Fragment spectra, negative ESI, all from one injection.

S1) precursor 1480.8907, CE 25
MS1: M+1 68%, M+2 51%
strong (>30%): 1480.884 [C73H130N3O27- (precursor)] 306.083 [C11H16NO9-]
medium (5-30%): 87.007 1173.793 158.045 218.066 [C8H12NO6-] 109.983 135.826 694.484
What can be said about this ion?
Tentatively CCCCCCCCC=CCCCCCCCCCCCCCC(=O)NC(COC1OC(CO)C(OC2OC(CO)C(OC3OC(CO)C(O)C(O)C3NC(C)=O)C(OC3(C(=O)O)CC(O)C(NC(=O)CO)C(C(O)C(O)CO)O3)C2O)C(O)C1O)C(O)C=CCCCCCCCCCCCCC or a related isomer (C73H131N3O27, [M-H]-). Eluted at 621 s.
Chance of each structure for C73H131N3O27 [M-H]-: CCCCCCCCC=CCCCCCCCCCCCCCC(=O)NC(COC1OC(CO)C(OC2OC(CO)C(OC3OC(CO)C(O)C(O)C3NC(C)=O)C(OC3(C(=O)O)CC(O)C(NC(=O)CO)C(C(O)C(O)CO)O3)C2O)C(O)C1O)C(O)C=CCCCCCCCCCCCCC: 59% | none of these: 41%

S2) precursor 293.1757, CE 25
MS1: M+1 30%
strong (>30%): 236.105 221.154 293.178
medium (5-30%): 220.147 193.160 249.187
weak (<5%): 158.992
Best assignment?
Ranked ion formulas (unconfirmed): C17H25O4- (score 0.84, explains 73%). Assuming C17H25O4-: fragment formulas: 221.154 C14H21O2-, 193.160 C13H21O-. Eluted at 624 s.

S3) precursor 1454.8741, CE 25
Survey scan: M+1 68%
strong (>30%): 1454.874 [C71H128N3O27- (precursor)] 306.083 [C11H16NO9-]
medium (5-30%): 87.008 158.045 [C6H8NO4-] 1147.783 [C60H111N2O18-] 116.034 [C4H6NO3-] 301.207 262.093 [C10H16NO7-] 944.703 [C52H98NO13-] 75.007
Identity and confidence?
Tentatively CCCCCCCCCCCCCC=CC(O)C(COC1OC(CO)C(OC2OC(CO)C(OC3OC(CO)C(O)C(O)C3NC(C)=O)C(OC3(C(=O)O)CC(O)C(NC(=O)CO)C(C(O)C(O)CO)O3)C2O)C(O)C1O)NC(=O)CCCCCCCCCCCCCCCCCCCCC or a related isomer (C71H129N3O27, [M-H]-). Eluted at 626 s.
Chance of each structure for C71H129N3O27 [M-H]-: CCCCCCCCCCCCCC=CC(O)C(COC1OC(CO)C(OC2OC(CO)C(OC3OC(CO)C(O)C(O)C3NC(C)=O)C(OC3(C(=O)O)CC(O)C(NC(=O)CO)C(C(O)C(O)CO)O3)C2O)C(O)C1O)NC(=O)CCCCCCCCCCCCCCCCCCCCC: 16% | none of these: 84%

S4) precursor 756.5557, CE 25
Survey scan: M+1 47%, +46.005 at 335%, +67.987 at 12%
strong (>30%): 279.233 [C18H31O2-] 756.554 [C42H79NO8P- (precursor)]
medium (5-30%): 283.264 [C18H35O2-] 494.324 [C24H49NO7P-] 301.236
weak (<5%): 281.249
Best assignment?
Ion C42H79NO8P-, likely [M-H]- of C42H80NO8P; structure open. This scan alone may not settle the call. Eluted at 626 s.

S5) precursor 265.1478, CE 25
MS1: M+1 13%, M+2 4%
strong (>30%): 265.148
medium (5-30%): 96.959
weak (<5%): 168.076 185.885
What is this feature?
Best ion formula, uncertain: C12H25O4S-. Eluted at 633 s.

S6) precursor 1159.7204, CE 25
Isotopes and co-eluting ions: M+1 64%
strong (>30%): 152.995 [C3H6O5P-] 1159.718 [C61H109O16P2- (precursor)] 279.232 [C18H31O2-]
medium (5-30%): 433.237 [C28H33O4-] 669.453 253.217 [C16H29O2-] 78.958 415.224 [C21H36O6P-] 407.220 [C19H36O7P-] 389.209 [C19H34O6P-]
Best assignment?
Ion C61H109O16P2-, likely [M-H]- of C61H110O16P2; structure open. Eluted at 634 s.
Chance of each structure for C61H110O16P2 [M-H]-: CCCCCC=CCC=CCCCCCCCC(=O)OCC(COP(=O)(O)OCC(O)COP(=O)(O)OCC(O)COC(=O)CCCCCCCC=CCCCCCC)OC(=O)CCCCCCCC=CCC=CCCCCC: 9% | CCCCCC=CCC=CCCCCCCCC(=O)OCC(O)COP(=O)(O)OCC(O)COP(=O)(O)OCC(COC(=O)CCCCCCCC=CCCCCCC)OC(=O)CCCCCCCC=CCC=CCCCCC: 6% | CCCCCC=CCC=CCCCCCCCC(=O)OCC(O)COP(=O)(O)OCC(O)COP(=O)(O)OCC(COC(=O)CCCCCCCC=CCC=CCCCCC)OC(=O)CCCCCCCC=CCCCCCC: 4% | none of these: 81%

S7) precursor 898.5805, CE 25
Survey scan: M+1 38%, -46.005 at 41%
strong (>30%): 303.233 [C20H31O2-] 112.985 898.582 [C48H85NO12P- (precursor)] 766.539 [C43H77NO8P-] 283.264 [C18H35O2-]
medium (5-30%): 301.235 301.200 689.622 168.077 480.306
What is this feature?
The ion is C48H85NO12P-. This scan alone may not settle the call. Eluted at 634 s.

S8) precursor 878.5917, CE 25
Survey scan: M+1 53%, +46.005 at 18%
strong (>30%): 818.570 [C47H81NO8P- (loss of C2H4O2)] 327.233 [C22H31O2-] 283.268 279.233 [C18H31O2-]
medium (5-30%): 742.538 [C41H77NO8P-] 301.230 508.338 112.985 793.547 810.519
Annotation?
Probably PC 40:6, C48H84NO8P, as [M+HCOO]-. Eluted at 634 s.

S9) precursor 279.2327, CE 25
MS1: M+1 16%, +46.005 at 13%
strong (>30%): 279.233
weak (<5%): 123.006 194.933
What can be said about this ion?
The ion is C18H31O2-. May be an in-source fragment. Eluted at 635 s.

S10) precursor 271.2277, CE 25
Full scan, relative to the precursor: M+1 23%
strong (>30%): 271.227 [C16H31O3- (precursor)]
medium (5-30%): 225.223 [C15H29O- (loss of CH2O2)]
weak (<5%): 225.145
What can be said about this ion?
The ion is C16H31O3-. This scan alone may not settle the call. Eluted at 636 s.

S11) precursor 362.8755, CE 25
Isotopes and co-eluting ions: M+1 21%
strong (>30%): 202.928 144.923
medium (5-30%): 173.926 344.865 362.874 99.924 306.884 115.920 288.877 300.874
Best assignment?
Likely inorganic or metal-containing ion. Eluted at 636 s.

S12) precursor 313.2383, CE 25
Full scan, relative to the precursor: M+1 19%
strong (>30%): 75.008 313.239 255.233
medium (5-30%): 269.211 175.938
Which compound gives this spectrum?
Ion C18H33O4-, likely [M-H]- of C18H34O4; structure open. Eluted at 636 s.

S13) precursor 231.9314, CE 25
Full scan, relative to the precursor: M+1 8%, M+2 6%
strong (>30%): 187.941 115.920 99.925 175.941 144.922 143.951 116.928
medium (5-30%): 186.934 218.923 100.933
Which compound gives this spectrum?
Likely inorganic or metal-containing ion. Eluted at 637 s.

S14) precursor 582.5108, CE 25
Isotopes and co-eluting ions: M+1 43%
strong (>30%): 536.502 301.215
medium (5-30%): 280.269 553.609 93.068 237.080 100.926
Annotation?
The ion is C35H68NO5-. This scan alone may not settle the call. Eluted at 637 s.

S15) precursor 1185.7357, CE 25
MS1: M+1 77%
strong (>30%): 152.995 [C3H6O5P-] 279.233 [C18H31O2-] 1185.736 [C63H111O16P2- (precursor)] 433.236 [C21H38O7P-]
medium (5-30%): 415.225 [C21H36O6P-] 695.466 [C39H68O8P-] 78.958
weak (<5%): 171.005 831.459 569.232
What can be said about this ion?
Ion C63H111O16P2-, likely [M-H]- of C63H112O16P2; structure open. Likely class: Glycerophospholipids. Eluted at 640 s.
Chance of each structure for C63H112O16P2 [M-H]-: CCCCCC=CCC=CCCCCCCCC(=O)OCC(O)COP(=O)(O)OCC(O)COP(=O)(O)OCC(COC(=O)CCCCCCCC=CCC=CCCCCC)OC(=O)CCCCCCCC=CCC=CCCCCC: 43% | 1,2,2'-trilinoleoyl-,1'-monolysocardiolipin, CCCCCC=CCC=CCCCCCCCC(=O)OCC(COP(=O)(O)OCC(O)COP(=O)(O)OCC(CO)OC(=O)CCCCCCCC=CCC=CCCCCC)OC(=O)CCCCCCCC=CCC=CCCCCC: 15% | none of these: 42%

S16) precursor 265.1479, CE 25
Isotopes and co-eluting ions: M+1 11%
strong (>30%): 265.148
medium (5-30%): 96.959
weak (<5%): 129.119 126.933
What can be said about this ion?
Best ion formula, uncertain: C12H25O4S-. Eluted at 640 s.

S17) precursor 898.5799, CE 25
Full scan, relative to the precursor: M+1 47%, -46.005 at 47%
strong (>30%): 303.233 [C20H31O2-] 112.985 766.537 [C43H77NO8P-] 464.315 [C23H47NO6P-] 283.265 [C18H35O2-]
medium (5-30%): 301.206 480.312 [C30H42NO4-] 806.463 301.238 [C17H33O4-] 357.275
Identity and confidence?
Best ion formula, uncertain: C48H85NO12P-. This scan alone may not settle the call. Eluted at 641 s.

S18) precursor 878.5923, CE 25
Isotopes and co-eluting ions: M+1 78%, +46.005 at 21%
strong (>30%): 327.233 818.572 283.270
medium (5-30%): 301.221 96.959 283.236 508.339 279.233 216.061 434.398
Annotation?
Ion C49H85NO10P-, likely [M+HCOO]- of C48H84NO8P; structure open. Eluted at 642 s.

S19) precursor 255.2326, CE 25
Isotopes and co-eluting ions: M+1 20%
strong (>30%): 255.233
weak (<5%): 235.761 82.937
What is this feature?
Best ion formula, uncertain: C16H31O2-. This scan alone may not settle the call. Eluted at 644 s.

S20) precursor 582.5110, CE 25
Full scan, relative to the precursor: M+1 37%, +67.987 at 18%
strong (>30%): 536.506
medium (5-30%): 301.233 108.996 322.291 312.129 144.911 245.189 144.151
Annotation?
The ion is C35H68NO5-. Eluted at 646 s.

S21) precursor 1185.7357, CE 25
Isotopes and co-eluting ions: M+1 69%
strong (>30%): 152.995 [C3H6O5P-] 279.233 [C18H31O2-] 1185.735 [C63H111O16P2- (precursor)] 433.236 [C21H38O7P-]
medium (5-30%): 695.466 [C39H68O8P-] 415.225 [C21H36O6P-] 78.958 171.005 [C3H8O6P-]
weak (<5%): 569.230 489.262
What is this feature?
Ion C63H111O16P2-, likely [M-H]- of C63H112O16P2; structure open. Eluted at 646 s.
Chance of each structure for C63H112O16P2 [M-H]-: CCCCCC=CCC=CCCCCCCCC(=O)OCC(O)COP(=O)(O)OCC(O)COP(=O)(O)OCC(COC(=O)CCCCCCCC=CCC=CCCCCC)OC(=O)CCCCCCCC=CCC=CCCCCC: 43% | 1,2,2'-trilinoleoyl-,1'-monolysocardiolipin, CCCCCC=CCC=CCCCCCCCC(=O)OCC(COP(=O)(O)OCC(O)COP(=O)(O)OCC(CO)OC(=O)CCCCCCCC=CCC=CCCCCC)OC(=O)CCCCCCCC=CCC=CCCCCC: 15% | none of these: 42%

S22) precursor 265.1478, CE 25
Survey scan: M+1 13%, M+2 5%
strong (>30%): 265.148 [C12H25O4S- (precursor)]
medium (5-30%): 96.959 [HO4S-]
weak (<5%): 214.094
What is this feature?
Ion C12H25O4S-, likely [M-H]- of C12H26O4S; structure open. This scan alone may not settle the call. Eluted at 648 s.
Chance of each structure for C12H26O4S [M-H]-: Dodecyl sulfate, CCCCCCCCCCCCOS(=O)(=O)O: 38% | none of these: 62%

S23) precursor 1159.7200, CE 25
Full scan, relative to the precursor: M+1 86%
strong (>30%): 152.995 [C3H6O5P-] 1159.719 [C61H109O16P2- (precursor)] 279.233 [C18H31O2-] 433.236 [C21H38O7P-]
medium (5-30%): 253.217 [C16H29O2-] 78.958 407.220 [C19H36O7P-] 669.451 [C37H66O8P-] 415.226 [C21H36O6P-] 389.209 [C19H34O6P-]
What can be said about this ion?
Ion C61H109O16P2-, likely [M-H]- of C61H110O16P2; structure open. Eluted at 648 s.
Chance of each structure for C61H110O16P2 [M-H]-: CCCCCC=CCC=CCCCCCCCC(=O)OCC(COP(=O)(O)OCC(O)COP(=O)(O)OCC(O)COC(=O)CCCCCCCC=CCCCCCC)OC(=O)CCCCCCCC=CCC=CCCCCC: 9% | CCCCCC=CCC=CCCCCCCCC(=O)OCC(O)COP(=O)(O)OCC(O)COP(=O)(O)OCC(COC(=O)CCCCCCCC=CCCCCCC)OC(=O)CCCCCCCC=CCC=CCCCCC: 6% | CCCCCC=CCC=CCCCCCCCC(=O)OCC(O)COP(=O)(O)OCC(O)COP(=O)(O)OCC(COC(=O)CCCCCCCC=CCC=CCCCCC)OC(=O)CCCCCCCC=CCCCCCC: 4% | none of these: 81%

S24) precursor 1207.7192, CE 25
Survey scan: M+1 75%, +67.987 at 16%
strong (>30%): 1207.716 [C63H110NaO16P2- (precursor)] 152.995 279.232 [C18H31O2-]
medium (5-30%): 591.210 853.444 [C44H71O12P2-] 415.228 [C28H31O3-] 78.958
weak (<5%): 905.496 [C45H79O14P2-] 927.466 565.578
What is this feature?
Best ion formula, uncertain: C63H110NaO16P2-. This ion alone may not settle the call. Eluted at 650 s.

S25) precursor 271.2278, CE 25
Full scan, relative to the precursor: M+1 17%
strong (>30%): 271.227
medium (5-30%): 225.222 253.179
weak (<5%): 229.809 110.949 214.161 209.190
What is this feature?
The ion is C16H31O3-. Eluted at 651 s.

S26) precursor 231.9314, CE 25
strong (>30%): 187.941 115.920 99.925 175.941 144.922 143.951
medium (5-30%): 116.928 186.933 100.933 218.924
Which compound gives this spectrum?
Likely inorganic or metal-containing ion. Eluted at 655 s.

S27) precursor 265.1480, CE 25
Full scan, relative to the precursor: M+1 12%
strong (>30%): 265.148 [C12H25O4S- (precursor)]
medium (5-30%): 96.959 [HO4S-]
weak (<5%): 87.893 192.998 221.153 181.042 160.842 189.072
Which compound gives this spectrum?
Ion C12H25O4S-, likely [M-H]- of C12H26O4S; structure open. This scan alone may not settle the call. Eluted at 655 s.
Chance of each structure for C12H26O4S [M-H]-: Dodecyl sulfate, CCCCCCCCCCCCOS(=O)(=O)O: 38% | none of these: 62%

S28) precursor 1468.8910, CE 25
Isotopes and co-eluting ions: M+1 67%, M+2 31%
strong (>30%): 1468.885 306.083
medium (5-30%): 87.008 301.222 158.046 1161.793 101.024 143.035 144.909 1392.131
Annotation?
No confident match or formula. Eluted at 655 s.

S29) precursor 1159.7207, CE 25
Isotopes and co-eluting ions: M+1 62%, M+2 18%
strong (>30%): 152.995 [C3H6O5P-] 1159.722 [C61H109O16P2- (precursor)] 279.233 [C18H31O2-] 433.236 [C21H38O7P-]
medium (5-30%): 253.217 [C16H29O2-] 669.451 [C37H66O8P-] 78.958 415.226 407.220 [C19H36O7P-] 389.207
Which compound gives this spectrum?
Ion C61H109O16P2-, likely [M-H]- of C61H110O16P2; structure open. Eluted at 656 s.
Chance of each structure for C61H110O16P2 [M-H]-: CCCCCC=CCC=CCCCCCCCC(=O)OCC(COP(=O)(O)OCC(O)COP(=O)(O)OCC(O)COC(=O)CCCCCCCC=CCCCCCC)OC(=O)CCCCCCCC=CCC=CCCCCC: 9% | CCCCCC=CCC=CCCCCCCCC(=O)OCC(O)COP(=O)(O)OCC(O)COP(=O)(O)OCC(COC(=O)CCCCCCCC=CCCCCCC)OC(=O)CCCCCCCC=CCC=CCCCCC: 6% | CCCCCC=CCC=CCCCCCCCC(=O)OCC(O)COP(=O)(O)OCC(O)COP(=O)(O)OCC(COC(=O)CCCCCCCC=CCC=CCCCCC)OC(=O)CCCCCCCC=CCCCCCC: 4% | none of these: 81%

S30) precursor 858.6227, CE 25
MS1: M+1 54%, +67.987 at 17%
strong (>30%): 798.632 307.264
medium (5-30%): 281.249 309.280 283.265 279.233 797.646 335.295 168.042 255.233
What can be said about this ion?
The ion is C47H89NO10P-. Eluted at 657 s.

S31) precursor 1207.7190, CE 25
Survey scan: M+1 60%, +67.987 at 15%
strong (>30%): 1207.718 [C63H110NaO16P2- (precursor)] 279.233 [C18H31O2-]
medium (5-30%): 152.995 591.211 853.443 [C44H71O12P2-] 415.226 769.505 [C44H76NaO5P2-] 78.958 [O3P-]
weak (<5%): 301.206 301.245
Annotation?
Best ion formula, uncertain: C63H110NaO16P2-. This ion alone may not settle the call. Eluted at 659 s.

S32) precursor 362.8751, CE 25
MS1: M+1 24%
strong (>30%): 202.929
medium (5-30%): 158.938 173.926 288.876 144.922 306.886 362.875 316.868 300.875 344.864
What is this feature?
Likely inorganic or metal-containing ion. Eluted at 659 s.

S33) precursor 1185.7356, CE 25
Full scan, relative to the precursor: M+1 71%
strong (>30%): 152.995 [C3H6O5P-] 279.233 [C18H31O2-] 433.236 [C21H38O7P-] 1185.735 [C63H111O16P2- (precursor)] 695.466 [C39H68O8P-] 415.226 [C21H36O6P-]
medium (5-30%): 78.958
weak (<5%): 171.006 [C3H8O6P-] 489.262 [C24H42O8P-] 569.230
Identity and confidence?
Ion C63H111O16P2-, likely [M-H]- of C63H112O16P2; structure open. Likely class: Glycerophospholipids. Eluted at 660 s.
Chance of each structure for C63H112O16P2 [M-H]-: CCCCCC=CCC=CCCCCCCCC(=O)OCC(O)COP(=O)(O)OCC(O)COP(=O)(O)OCC(COC(=O)CCCCCCCC=CCC=CCCCCC)OC(=O)CCCCCCCC=CCC=CCCCCC: 43% | 1,2,2'-trilinoleoyl-,1'-monolysocardiolipin, CCCCCC=CCC=CCCCCCCCC(=O)OCC(COP(=O)(O)OCC(O)COP(=O)(O)OCC(CO)OC(=O)CCCCCCCC=CCC=CCCCCC)OC(=O)CCCCCCCC=CCC=CCCCCC: 15% | none of these: 42%

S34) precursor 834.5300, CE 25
strong (>30%): 774.593 283.264 [C18H35O2-] 281.248 [C18H33O2-] 282.252 303.233 [C20H31O2-] 419.257 [C21H40O6P-] 747.497 [C43H72O8P- (loss of C3H5NO2)] 766.538
medium (5-30%): 284.267 152.995 [C3H6O5P-]
What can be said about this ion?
The ion is C46H77NO10P-. Likely class: Glycerophospholipids. The spectrum may be mixed. Eluted at 662 s.

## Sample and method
Organism: Mus musculus
Acquired on: Thermo Q Exactive Plus Orbitrap
Treatment: 24 h fasting, no NAC
Material: liver
Method: negative mode, reversed phase C18
Genotype: wild type
Sample: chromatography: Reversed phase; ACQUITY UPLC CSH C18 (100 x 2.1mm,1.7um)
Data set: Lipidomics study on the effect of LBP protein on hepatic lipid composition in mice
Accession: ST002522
